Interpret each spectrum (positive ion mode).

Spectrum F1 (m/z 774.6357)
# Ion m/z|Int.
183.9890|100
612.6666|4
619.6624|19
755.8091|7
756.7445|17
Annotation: Tentative composition C44H89NO7P+. A better scan would help confirm this. Elutes at 23.0 min.

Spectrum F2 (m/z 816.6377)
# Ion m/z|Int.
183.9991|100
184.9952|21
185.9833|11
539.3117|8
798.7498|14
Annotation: Tentative composition C46H89NO8P+. What was isolated is the M+2 isotope of that ion. Elutes at 23.0 min.

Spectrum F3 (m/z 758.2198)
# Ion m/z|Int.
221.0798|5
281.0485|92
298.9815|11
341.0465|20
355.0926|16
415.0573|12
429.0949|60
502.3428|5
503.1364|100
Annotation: Likely siloxane background ion. A better scan would help confirm this. Elutes at 23.0 min.

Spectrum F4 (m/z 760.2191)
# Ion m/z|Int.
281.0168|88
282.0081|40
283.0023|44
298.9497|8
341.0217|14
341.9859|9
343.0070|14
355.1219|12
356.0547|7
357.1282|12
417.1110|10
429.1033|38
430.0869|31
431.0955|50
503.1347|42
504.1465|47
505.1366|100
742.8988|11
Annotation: Likely siloxane background ion. A better scan would help confirm this. Elutes at 23.0 min.

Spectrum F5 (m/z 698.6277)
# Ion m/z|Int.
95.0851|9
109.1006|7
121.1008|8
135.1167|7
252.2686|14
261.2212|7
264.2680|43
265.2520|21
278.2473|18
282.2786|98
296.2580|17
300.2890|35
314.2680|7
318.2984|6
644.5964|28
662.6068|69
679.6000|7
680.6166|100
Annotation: Losses from the precursor: H2O to 680.6166, 2 H2O to 662.6068, 3 H2O to 644.5964. Peaks explained: 680.6166 C42H82NO5+, 662.6068 C42H80NO4+, 282.2786 C18H36NO+, 264.2680 C18H34N+. Likely formula C42H83NO6 ([M+H]+, ion C42H84NO6+). Elutes at 23.0 min.

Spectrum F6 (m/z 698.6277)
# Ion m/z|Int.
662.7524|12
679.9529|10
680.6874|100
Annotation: Tentative composition C42H84NO6+. Much of the strong signal is not assigned to this ion. Elutes at 23.0 min.

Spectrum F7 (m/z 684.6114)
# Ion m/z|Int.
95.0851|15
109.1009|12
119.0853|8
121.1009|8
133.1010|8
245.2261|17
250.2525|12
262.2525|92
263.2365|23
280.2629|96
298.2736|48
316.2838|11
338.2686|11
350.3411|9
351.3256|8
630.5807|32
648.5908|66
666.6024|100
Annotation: Losses from the precursor: H2O to 666.6024, 2 H2O to 648.5908, 3 H2O to 630.5807. Fragment formulas: 666.6024 C41H80NO5+, 280.2629 C18H34NO+. Tentatively the lipid Cer 41:1;O5 (C41H81NO6, [M+H]+). Elutes at 23.0 min.

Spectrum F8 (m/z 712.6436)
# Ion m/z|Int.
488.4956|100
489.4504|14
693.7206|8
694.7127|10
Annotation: Ranked ion formulas (unconfirmed): C43H86NO6+, score 0.62. Top candidate: [M+NH4]+ of C43H82O6. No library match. Elutes at 23.1 min.

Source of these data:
Source given for the study: soil microbial community
Acquired on: LTQ Orbitrap Velos Pro
Preparation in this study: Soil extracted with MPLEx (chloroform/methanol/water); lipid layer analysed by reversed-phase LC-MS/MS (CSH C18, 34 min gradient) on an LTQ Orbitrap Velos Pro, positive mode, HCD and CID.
Material: arid grassland soil
Treatment: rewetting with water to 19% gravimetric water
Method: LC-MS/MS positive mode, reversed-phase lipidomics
Time: 20 min after wet-up
Data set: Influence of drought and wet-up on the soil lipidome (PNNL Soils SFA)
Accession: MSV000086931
